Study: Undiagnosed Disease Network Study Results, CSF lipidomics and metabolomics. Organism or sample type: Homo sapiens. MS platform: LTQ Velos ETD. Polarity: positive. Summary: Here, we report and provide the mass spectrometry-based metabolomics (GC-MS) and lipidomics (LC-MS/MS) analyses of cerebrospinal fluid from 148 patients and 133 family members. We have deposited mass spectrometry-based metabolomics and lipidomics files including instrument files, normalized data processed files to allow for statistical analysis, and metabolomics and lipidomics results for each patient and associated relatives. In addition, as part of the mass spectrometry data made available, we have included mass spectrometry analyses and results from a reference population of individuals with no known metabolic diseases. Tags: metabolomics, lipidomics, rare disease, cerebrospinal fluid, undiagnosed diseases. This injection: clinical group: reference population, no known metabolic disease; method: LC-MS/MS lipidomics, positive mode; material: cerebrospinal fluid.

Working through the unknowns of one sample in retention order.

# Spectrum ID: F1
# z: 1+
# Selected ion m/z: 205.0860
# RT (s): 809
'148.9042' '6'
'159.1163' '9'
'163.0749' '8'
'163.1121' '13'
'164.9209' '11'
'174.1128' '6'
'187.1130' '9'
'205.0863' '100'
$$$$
Best ion formula, uncertain: C12H13O3+. A better scan would help confirm this.

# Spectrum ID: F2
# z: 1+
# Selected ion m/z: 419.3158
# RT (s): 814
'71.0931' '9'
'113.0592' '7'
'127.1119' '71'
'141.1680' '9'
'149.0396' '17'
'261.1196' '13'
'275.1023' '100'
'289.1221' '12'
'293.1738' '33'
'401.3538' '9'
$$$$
Best ion formula, uncertain: C26H43O4+. Some main peaks are unassigned, so the spectrum may be mixed.

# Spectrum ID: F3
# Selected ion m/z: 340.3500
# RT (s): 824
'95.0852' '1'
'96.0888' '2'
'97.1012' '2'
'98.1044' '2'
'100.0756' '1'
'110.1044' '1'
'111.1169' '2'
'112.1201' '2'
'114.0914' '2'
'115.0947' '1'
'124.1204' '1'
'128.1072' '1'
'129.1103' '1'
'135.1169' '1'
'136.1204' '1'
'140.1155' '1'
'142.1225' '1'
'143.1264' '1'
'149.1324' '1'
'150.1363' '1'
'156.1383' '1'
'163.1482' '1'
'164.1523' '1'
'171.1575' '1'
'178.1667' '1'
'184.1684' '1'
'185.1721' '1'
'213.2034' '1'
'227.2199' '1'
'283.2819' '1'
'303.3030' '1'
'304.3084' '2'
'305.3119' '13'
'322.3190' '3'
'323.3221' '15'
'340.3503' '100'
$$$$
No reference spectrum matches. No confident formula. Fragments with one fitting formula: 135.1169 C10H15+, 128.1072 C7H14NO+, 114.0914 C6H12NO+, 111.1169 C8H15+, 100.0756 C5H10NO+, 97.1012 C7H13+, 95.0852 C7H11+.

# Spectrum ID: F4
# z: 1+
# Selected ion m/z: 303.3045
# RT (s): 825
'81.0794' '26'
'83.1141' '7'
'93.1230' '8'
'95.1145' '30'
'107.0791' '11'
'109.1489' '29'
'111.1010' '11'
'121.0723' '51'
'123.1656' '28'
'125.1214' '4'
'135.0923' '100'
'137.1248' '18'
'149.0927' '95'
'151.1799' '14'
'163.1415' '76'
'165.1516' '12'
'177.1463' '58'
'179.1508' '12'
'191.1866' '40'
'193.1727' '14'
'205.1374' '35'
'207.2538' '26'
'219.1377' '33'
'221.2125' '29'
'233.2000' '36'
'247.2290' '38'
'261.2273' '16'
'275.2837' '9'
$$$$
Composition C22H39+; not identified further. A better scan would help confirm this. Some main peaks are unassigned, so the spectrum may be mixed.

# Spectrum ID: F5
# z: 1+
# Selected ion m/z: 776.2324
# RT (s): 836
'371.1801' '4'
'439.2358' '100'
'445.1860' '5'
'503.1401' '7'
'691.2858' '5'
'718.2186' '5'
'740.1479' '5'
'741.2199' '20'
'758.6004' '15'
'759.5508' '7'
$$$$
Reads as siloxane background ion. A better scan would help confirm this.

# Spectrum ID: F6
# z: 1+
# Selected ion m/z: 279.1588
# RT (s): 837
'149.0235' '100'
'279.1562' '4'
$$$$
Ion C16H23O4+, likely [M+H]+ of C16H22O4; structure open.
Peak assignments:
149.0235: C8H5O3+
279.1562: C16H23O4+ precursor
Candidates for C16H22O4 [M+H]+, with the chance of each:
Diisobutyl phthalate, CC(C)COC(=O)c1ccccc1C(=O)OCC(C)C 17%
Dibutyl phthalate, CCCCOC(=O)c1ccccc1C(=O)OCCCC 9%
Octyl hydrogen phthalate, CCCCCCCCOC(=O)c1ccccc1C(=O)O 8%
other 66%

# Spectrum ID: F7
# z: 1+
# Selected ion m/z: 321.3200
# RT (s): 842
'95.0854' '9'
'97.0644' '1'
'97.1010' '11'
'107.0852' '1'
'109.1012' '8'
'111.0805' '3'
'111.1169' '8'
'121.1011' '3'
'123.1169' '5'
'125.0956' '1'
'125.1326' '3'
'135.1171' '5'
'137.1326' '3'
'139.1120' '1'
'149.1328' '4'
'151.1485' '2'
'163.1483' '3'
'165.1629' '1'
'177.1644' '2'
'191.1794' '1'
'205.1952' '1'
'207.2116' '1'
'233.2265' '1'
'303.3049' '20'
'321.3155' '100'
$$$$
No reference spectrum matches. No confident formula. Fragments with one fitting formula: 121.1011 C9H13+, 111.1169 C8H15+, 111.0805 C7H11O+, 109.1012 C8H13+, 97.1010 C7H13+, 95.0854 C7H11+.

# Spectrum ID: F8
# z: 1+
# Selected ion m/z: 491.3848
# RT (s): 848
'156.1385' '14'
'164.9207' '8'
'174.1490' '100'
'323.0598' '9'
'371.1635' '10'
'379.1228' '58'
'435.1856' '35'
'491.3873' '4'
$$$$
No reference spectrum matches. No confident formula. Fragments with one fitting formula: 174.1490 C9H20NO2+, 156.1385 C9H18NO+.

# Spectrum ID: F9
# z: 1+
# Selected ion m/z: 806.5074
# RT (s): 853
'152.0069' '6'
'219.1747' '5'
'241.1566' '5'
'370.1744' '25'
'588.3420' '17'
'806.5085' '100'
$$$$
Tentatively CC(C)Cc1cc(Cn2c(=O)n(Cc3cc(CC(C)C)c(O)c(C(C)(C)C)c3)c(=O)n(Cc3cc(CC(C)C)c(O)c(C(C)(C)C)c3)c2=O)cc(C(C)(C)C)c1O or a related isomer (C48H69N3O6, [M+Na]+). Class: Benzene and substituted derivatives.
Peak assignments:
152.0069: C3H3N3NaO3+
219.1747: C15H23O+
241.1566: C15H22NaO+
370.1744: C18H25N3NaO4+
806.5085: C48H69N3NaO6+ precursor
Candidates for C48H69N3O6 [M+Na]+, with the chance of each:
Irganox 3114, CC(C)(C)c1cc(Cn2c(=O)n(Cc3cc(C(C)(C)C)c(O)c(C(C)(C)C)c3)c(=O)n(Cc3cc(C(C)(C)C)c(O)c(C(C)(C)C)c3)c2=O)cc(C(C)(C)C)c1O 30%
CC(C)Cc1cc(Cn2c(=O)n(Cc3cc(CC(C)C)c(O)c(C(C)(C)C)c3)c(=O)n(Cc3cc(CC(C)C)c(O)c(C(C)(C)C)c3)c2=O)cc(C(C)(C)C)c1O 3%
other 67%

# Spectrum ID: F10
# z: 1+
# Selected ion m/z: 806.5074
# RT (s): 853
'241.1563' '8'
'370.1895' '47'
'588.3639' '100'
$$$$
Ion C48H69N3NaO6+, likely [M+Na]+ of C48H69N3O6; structure open. Class: Benzene and substituted derivatives. A better scan would help confirm this.
Peak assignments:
241.1563: C15H22NaO+
370.1895: C22H25N3NaO+
588.3639: C35H51NNaO5+
Candidates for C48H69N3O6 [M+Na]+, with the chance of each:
Irganox 3114, CC(C)(C)c1cc(Cn2c(=O)n(Cc3cc(C(C)(C)C)c(O)c(C(C)(C)C)c3)c(=O)n(Cc3cc(C(C)(C)C)c(O)c(C(C)(C)C)c3)c2=O)cc(C(C)(C)C)c1O 30%
other 70%

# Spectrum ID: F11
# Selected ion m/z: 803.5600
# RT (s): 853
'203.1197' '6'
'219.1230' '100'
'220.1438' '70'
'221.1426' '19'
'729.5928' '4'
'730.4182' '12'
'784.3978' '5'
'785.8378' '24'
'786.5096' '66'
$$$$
Best ion formula, uncertain: C48H73N4O6+. What was isolated is the M+2 isotope of that ion.

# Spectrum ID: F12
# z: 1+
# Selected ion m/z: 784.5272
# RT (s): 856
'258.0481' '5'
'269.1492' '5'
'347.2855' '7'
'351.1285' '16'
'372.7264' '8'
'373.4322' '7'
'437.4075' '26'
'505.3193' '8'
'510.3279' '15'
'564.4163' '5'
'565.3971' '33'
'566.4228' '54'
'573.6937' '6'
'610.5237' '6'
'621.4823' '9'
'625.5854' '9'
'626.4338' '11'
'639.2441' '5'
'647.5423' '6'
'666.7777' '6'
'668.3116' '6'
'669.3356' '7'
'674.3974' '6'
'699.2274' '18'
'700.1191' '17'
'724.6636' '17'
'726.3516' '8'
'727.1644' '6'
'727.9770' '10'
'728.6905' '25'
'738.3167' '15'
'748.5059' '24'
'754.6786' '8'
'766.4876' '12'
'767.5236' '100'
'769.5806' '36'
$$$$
Best ion formula, uncertain: C48H70N3O6+. This ion alone may not settle the call.

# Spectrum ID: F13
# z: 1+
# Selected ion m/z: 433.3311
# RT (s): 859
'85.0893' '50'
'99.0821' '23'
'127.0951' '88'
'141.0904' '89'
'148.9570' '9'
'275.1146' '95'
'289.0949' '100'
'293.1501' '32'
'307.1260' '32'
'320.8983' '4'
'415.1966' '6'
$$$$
Best ion formula, uncertain: C27H45O4+. A better scan would help confirm this. Some main peaks are unassigned, so the spectrum may be mixed.

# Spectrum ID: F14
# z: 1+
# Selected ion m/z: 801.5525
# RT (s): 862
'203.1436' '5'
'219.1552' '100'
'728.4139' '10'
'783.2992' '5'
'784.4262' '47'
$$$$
Best ion formula, uncertain: C48H73N4O6+. A better scan would help confirm this. Some main peaks are unassigned, so the spectrum may be mixed.

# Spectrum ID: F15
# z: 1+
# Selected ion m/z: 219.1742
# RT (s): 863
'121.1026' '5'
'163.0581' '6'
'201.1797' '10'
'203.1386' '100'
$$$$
Best ion formula, uncertain: C15H23O+. A better scan would help confirm this. Some main peaks are unassigned, so the spectrum may be mixed.

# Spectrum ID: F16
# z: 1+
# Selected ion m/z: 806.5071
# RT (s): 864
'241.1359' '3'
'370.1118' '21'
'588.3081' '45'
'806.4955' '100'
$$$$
Ion C48H69N3NaO6+, likely [M+Na]+ of C48H69N3O6; structure open. Class: Benzene and substituted derivatives. A better scan would help confirm this.
Peak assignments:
370.1118: C26H14N2O+•
Candidates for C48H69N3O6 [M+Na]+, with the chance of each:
Irganox 3114, CC(C)(C)c1cc(Cn2c(=O)n(Cc3cc(C(C)(C)C)c(O)c(C(C)(C)C)c3)c(=O)n(Cc3cc(C(C)(C)C)c(O)c(C(C)(C)C)c3)c2=O)cc(C(C)(C)C)c1O 30%
other 70%
